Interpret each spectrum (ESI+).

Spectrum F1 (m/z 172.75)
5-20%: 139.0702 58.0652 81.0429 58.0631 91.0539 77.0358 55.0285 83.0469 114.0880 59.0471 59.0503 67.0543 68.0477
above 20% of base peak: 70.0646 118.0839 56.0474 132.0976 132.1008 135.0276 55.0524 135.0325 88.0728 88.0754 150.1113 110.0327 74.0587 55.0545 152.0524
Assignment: No confident formula. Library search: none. RT = 2.4 min

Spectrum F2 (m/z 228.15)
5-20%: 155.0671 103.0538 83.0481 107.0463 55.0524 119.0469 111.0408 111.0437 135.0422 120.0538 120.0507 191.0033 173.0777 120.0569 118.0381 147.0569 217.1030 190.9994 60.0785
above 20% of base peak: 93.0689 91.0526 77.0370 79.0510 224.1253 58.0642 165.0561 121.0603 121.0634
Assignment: No confident formula. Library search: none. RT = 2.4 min

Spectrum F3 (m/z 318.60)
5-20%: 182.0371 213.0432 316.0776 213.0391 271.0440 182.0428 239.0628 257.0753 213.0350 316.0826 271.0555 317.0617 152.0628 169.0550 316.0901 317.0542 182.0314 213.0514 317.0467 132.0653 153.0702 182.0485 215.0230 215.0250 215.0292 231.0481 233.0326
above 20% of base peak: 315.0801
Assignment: No confident formula. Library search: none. RT = 2.4 min

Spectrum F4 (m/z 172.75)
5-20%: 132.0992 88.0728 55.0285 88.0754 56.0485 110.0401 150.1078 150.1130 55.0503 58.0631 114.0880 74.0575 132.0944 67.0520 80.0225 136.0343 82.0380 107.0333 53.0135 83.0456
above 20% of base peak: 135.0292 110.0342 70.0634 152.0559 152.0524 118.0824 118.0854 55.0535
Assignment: No confident formula. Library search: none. RT = 2.4 min

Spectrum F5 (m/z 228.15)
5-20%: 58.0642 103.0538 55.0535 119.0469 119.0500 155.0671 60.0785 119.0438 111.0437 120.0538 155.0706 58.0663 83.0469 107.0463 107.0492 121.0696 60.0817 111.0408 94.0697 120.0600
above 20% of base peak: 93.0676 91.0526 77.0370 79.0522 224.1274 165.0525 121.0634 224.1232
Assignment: No confident formula. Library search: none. RT = 2.4 min

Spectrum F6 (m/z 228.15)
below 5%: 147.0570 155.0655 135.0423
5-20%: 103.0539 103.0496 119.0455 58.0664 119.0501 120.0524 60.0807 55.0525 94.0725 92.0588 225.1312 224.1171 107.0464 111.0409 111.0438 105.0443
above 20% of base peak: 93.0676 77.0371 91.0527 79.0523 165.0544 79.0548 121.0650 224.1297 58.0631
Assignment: Low-mass fragments fit 103.0539 C8H7+, 60.0807 C3H10N+. No confident formula. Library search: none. RT = 2.4 min

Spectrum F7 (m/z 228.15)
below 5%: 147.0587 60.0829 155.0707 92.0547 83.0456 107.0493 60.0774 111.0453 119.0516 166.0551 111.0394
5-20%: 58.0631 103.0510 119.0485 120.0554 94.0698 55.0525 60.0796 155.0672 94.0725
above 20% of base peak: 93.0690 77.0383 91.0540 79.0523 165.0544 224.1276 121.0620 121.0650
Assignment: Low-mass fragments fit 120.0554 C6H6N3+, 91.0540 C7H7+, 77.0383 C6H5+. Often a marker: 91.0540 (benzyl or tropylium); isomers are possible. No confident formula. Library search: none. RT = 2.4 min

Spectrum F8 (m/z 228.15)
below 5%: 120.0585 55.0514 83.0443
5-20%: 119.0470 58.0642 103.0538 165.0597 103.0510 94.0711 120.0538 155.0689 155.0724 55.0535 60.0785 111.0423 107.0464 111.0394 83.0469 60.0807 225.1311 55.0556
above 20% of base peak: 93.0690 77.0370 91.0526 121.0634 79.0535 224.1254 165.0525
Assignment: Low-mass fragments fit 103.0538 C8H7+, 60.0807 C3H10N+. No confident formula. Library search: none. RT = 2.5 min

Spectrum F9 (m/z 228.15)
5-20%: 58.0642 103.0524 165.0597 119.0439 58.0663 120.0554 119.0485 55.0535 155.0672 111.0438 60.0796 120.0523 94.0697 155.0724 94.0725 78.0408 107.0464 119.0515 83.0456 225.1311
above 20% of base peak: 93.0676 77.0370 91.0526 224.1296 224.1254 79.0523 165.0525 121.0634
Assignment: Low-mass fragments fit 120.0554 C6H6N3+. No confident formula. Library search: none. RT = 2.5 min

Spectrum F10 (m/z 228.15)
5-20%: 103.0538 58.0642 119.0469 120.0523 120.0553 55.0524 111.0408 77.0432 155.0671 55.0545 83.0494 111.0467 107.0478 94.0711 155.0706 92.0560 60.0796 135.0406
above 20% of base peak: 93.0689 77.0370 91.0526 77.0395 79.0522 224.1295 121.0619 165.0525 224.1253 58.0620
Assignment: Low-mass fragments fit 120.0553 C6H6N3+, 55.0545 C4H7+. No confident formula. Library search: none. RT = 2.5 min

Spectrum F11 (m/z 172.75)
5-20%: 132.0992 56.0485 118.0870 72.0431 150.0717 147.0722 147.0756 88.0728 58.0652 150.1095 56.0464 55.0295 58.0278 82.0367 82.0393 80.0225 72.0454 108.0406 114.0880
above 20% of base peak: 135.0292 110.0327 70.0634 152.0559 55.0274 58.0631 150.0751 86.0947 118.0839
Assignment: No confident formula. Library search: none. RT = 2.5 min

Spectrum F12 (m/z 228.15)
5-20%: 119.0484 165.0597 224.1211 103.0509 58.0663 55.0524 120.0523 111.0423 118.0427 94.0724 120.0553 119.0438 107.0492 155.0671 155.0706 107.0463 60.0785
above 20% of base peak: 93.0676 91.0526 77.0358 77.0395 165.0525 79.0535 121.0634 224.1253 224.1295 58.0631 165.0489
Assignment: Low-mass fragments fit 120.0553 C6H6N3+. No confident formula. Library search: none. RT = 2.5 min

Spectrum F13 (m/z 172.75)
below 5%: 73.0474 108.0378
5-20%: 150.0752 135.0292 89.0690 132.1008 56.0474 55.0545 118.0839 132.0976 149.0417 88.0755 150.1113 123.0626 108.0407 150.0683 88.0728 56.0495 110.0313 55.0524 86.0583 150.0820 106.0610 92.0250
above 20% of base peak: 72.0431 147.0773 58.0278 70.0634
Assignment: No confident formula. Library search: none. RT = 2.5 min

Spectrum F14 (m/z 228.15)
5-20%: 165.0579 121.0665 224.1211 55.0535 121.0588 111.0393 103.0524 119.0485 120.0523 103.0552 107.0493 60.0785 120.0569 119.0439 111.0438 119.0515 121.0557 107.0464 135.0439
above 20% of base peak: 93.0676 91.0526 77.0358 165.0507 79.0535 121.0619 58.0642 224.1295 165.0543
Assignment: No confident formula. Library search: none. RT = 2.5 min

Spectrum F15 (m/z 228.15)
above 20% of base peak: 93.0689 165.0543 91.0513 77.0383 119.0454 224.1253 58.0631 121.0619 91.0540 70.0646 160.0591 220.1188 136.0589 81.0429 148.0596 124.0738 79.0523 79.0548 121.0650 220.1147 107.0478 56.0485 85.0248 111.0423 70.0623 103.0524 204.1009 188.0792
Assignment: Low-mass fragments fit 91.0540 C7H7+, 79.0548 C6H7+, 77.0383 C6H5+. Often a marker: 91.0540 (benzyl or tropylium); isomers are possible. No confident formula. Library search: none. RT = 2.5 min

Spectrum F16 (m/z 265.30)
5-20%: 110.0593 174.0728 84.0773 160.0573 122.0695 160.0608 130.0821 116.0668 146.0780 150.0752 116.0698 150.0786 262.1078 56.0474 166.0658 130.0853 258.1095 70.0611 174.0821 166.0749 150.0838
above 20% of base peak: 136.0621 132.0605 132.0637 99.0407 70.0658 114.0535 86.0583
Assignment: No confident formula. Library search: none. RT = 2.5 min

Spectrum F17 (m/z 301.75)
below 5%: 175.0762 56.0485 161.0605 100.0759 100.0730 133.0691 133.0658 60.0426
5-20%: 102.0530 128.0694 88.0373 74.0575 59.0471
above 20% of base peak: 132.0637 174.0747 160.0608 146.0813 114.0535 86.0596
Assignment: No confident formula. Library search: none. RT = 2.5 min

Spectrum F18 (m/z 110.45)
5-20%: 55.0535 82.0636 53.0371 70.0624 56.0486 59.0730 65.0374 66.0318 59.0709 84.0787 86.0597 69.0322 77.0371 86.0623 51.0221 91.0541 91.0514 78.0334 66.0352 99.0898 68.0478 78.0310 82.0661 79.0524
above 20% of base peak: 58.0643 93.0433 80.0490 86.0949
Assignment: No confident formula. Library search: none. RT = 2.5 min

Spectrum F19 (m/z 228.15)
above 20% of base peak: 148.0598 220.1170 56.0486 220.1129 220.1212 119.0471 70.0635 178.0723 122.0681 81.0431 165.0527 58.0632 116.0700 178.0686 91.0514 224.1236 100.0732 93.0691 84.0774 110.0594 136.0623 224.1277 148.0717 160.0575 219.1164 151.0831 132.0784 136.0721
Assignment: No confident formula. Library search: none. RT = 2.5 min

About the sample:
Source given for the study: Water
Preparation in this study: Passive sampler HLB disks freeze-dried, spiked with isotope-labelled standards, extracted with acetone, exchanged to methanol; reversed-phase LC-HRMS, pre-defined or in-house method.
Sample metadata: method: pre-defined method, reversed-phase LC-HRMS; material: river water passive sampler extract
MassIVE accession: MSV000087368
